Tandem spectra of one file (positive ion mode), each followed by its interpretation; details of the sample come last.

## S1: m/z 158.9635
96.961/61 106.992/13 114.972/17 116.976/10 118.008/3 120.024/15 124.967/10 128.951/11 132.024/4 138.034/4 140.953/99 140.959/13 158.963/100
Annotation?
Likely inorganic or metal-containing ion. (p = 0.80). RT = 8.1 min

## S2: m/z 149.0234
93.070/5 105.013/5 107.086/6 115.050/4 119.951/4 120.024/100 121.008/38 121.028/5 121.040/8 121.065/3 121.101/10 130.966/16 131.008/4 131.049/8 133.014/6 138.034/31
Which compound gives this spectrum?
Not annotated. RT = 8.1 min

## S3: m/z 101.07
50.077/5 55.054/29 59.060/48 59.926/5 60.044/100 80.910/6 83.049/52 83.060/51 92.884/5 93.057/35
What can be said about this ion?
No annotation. RT = 8.4 min

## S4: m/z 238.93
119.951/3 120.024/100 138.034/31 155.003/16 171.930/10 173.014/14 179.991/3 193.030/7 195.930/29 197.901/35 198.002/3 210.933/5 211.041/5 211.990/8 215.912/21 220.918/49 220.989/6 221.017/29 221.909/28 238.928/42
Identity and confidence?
Likely inorganic or metal-containing ion. This scan alone may not settle the call. (p = 0.78). RT = 8.0 min

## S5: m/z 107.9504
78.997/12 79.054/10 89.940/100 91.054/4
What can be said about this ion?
Likely inorganic or metal-containing ion. This scan alone may not settle the call. (p = 0.72). RT = 8.3 min

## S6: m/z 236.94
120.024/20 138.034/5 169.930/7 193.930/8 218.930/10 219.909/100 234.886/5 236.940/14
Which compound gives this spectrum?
Likely inorganic or metal-containing ion. (p = 0.80). RT = 8.2 min

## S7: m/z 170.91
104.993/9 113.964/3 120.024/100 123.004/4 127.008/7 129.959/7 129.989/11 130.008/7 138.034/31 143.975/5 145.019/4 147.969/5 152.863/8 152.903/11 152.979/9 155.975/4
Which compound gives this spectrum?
Likely inorganic or metal-containing ion. This scan alone may not settle the call. (p = 0.78). RT = 7.9 min

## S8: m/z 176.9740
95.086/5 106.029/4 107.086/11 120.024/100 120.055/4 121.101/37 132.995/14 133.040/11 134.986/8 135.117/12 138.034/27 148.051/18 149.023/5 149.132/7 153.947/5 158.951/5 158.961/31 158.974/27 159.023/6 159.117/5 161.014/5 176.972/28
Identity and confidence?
Unknown. RT = 8.1 min

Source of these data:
Source given for the study: environmental samples
Instrument: LTQ Orbitrap Velos Pro
Time: day 7
Treatment: DBNPA biocide
Microcosm type: biotic
Health: hydraulic fracturing impacted
Material: stream water
Setting: Alex Branch stream
Title: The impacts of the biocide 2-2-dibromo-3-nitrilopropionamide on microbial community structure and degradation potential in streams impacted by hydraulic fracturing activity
